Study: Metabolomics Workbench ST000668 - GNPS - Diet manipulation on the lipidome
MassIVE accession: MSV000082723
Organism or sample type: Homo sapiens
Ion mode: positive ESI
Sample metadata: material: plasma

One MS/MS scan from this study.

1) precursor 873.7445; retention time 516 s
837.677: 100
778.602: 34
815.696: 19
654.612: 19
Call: Best ion formula, uncertain: C50H102N2O7P+. A better scan would help confirm this. Some main peaks are unassigned, so the spectrum may be mixed.
